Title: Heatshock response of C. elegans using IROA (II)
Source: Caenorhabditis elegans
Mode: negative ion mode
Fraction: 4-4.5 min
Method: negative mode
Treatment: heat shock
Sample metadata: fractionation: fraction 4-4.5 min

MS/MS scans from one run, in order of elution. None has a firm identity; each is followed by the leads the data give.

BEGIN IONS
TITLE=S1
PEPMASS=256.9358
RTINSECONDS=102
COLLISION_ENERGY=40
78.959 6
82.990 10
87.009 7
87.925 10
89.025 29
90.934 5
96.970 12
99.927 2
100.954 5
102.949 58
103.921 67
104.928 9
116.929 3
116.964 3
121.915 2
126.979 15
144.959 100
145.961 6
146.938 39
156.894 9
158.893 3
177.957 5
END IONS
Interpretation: Reads as inorganic or metal-containing ion.

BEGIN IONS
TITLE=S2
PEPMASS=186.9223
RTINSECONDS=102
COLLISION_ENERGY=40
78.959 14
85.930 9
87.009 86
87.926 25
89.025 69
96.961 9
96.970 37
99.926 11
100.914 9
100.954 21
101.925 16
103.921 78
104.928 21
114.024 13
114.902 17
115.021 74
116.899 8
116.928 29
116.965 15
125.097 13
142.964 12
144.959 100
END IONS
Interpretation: Reads as inorganic or metal-containing ion. The spectrum may be mixed.

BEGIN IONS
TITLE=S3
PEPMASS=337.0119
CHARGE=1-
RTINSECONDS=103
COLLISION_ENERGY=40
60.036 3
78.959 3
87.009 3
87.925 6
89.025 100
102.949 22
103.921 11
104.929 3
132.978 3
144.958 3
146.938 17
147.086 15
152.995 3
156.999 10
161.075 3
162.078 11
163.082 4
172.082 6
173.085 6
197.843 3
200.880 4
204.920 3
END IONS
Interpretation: Unknown.

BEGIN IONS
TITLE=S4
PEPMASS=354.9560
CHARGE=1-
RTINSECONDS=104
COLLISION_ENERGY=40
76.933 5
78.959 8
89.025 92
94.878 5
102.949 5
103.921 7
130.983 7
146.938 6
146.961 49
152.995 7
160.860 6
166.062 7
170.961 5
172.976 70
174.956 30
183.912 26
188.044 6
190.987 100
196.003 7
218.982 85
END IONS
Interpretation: Reads as inorganic or metal-containing ion.

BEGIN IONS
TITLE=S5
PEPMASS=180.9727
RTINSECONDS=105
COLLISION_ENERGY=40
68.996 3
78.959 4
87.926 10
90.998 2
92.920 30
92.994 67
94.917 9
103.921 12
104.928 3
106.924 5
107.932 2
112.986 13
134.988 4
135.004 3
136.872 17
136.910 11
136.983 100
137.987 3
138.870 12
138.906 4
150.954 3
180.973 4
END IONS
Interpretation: Reads as inorganic or metal-containing ion.

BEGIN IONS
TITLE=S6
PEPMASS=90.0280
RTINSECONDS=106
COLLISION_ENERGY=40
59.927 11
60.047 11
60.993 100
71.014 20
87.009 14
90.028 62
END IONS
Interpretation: Unknown.

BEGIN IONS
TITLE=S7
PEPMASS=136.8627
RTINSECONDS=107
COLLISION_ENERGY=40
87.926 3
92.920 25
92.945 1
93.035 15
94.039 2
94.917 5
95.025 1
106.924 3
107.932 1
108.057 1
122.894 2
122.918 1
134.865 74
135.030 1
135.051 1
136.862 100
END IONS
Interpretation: Reads as inorganic or metal-containing ion. The spectrum may be mixed.

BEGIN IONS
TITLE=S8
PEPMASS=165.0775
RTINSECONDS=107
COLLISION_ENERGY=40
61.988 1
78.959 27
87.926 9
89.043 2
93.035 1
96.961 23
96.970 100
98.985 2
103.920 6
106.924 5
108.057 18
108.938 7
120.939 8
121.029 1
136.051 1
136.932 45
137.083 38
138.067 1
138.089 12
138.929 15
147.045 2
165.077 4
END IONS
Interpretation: Mass differences fit CO to 137.083. The spectrum may be mixed.

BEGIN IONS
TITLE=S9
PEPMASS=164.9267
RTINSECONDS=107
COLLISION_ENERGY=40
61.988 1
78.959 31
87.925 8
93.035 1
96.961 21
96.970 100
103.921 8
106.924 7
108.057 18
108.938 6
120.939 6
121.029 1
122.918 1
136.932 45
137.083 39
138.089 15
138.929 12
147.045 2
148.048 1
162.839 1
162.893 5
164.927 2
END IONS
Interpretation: Reads as inorganic or metal-containing ion. The spectrum may be mixed.

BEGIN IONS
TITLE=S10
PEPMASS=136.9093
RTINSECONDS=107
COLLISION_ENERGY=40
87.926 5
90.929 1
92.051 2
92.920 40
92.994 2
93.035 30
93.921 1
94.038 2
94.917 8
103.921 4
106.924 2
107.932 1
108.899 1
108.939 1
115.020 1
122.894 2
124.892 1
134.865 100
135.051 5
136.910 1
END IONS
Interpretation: Reads as inorganic or metal-containing ion. The spectrum may be mixed.

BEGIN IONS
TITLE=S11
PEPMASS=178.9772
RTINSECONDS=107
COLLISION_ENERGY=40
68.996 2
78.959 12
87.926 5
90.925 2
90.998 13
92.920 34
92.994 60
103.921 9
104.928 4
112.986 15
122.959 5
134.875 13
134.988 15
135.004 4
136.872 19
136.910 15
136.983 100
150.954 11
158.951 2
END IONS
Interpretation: Reads as inorganic or metal-containing ion. The spectrum may be mixed.

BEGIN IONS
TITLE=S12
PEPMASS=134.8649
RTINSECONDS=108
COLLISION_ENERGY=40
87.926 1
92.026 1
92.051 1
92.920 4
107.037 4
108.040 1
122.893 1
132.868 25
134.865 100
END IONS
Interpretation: Reads as inorganic or metal-containing ion.

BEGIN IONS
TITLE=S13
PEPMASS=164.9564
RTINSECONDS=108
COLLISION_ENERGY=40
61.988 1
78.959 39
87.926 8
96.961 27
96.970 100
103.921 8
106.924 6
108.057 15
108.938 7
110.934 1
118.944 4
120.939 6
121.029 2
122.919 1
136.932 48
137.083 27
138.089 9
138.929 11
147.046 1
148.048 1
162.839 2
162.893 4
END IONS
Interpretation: Reads as inorganic or metal-containing ion. The spectrum may be mixed.

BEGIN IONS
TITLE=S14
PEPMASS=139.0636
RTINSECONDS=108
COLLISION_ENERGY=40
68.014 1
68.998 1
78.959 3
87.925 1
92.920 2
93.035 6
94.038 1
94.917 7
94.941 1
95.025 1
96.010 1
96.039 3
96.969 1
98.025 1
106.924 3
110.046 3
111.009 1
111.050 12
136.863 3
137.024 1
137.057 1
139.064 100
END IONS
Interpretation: Unassigned.

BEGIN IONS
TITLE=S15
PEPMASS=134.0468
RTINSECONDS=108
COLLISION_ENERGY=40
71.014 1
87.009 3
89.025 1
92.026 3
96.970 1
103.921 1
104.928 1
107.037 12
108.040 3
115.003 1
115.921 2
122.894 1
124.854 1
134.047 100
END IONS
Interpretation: Mass differences fit HCN to 107.037.

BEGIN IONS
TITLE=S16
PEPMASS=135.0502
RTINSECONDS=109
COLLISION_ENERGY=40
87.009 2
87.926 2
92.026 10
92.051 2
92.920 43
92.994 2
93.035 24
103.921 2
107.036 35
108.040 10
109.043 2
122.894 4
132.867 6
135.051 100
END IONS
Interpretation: Ion formula C5H4N5-; adduct and structure open. What was isolated is the M+1 isotope of that ion. The spectrum may be mixed.

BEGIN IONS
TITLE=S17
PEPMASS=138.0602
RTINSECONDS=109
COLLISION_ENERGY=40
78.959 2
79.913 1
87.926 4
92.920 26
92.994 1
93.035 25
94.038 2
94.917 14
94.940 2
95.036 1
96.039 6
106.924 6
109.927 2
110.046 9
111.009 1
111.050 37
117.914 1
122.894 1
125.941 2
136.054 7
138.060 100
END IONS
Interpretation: Mass differences fit HCN to 111.050.

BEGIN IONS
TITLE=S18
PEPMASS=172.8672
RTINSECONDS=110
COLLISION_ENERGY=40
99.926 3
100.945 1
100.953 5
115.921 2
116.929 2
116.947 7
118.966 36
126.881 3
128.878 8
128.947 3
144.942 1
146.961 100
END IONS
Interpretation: Reads as inorganic or metal-containing ion. The spectrum may be mixed.

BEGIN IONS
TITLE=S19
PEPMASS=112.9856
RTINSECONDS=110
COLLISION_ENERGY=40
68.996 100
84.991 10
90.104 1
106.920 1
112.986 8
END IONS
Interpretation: Tentatively Trifluoroacetic acid, O=C(O)C(F)(F)F or a related isomer (C2HF3O2, [M-H]-).
Peak assignments: 68.996: CF3- (CO2 lost); 84.991: CF3O- (CO lost); 112.986: C2F3O2- precursor
Possible structures for C2HF3O2 [M-H]- (probability): Trifluoroacetic acid, O=C(O)C(F)(F)F, p=0.48; something else, p=0.52

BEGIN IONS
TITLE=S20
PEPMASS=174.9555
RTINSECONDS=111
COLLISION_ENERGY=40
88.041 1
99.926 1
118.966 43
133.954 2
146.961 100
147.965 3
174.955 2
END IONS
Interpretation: Likely calcium adduct ion: CaC3H3O6-.

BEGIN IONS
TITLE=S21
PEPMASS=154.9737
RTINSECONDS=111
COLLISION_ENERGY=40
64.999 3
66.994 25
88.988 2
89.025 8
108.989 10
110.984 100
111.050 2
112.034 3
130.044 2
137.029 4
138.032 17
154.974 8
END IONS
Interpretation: Mass differences fit CO2 to 110.984.

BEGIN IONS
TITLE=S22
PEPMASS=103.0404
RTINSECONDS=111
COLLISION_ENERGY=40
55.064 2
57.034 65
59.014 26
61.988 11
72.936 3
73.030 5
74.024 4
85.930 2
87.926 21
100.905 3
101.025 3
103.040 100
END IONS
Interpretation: Tentative composition C4H7O3-. The spectrum may be mixed.
Peak assignments: 57.034: C3H5O- (CH2O2 lost); 59.014: C2H3O2- (C2H4O lost); 73.030: C3H5O2- (CH2O lost); 103.040: C4H7O3- precursor
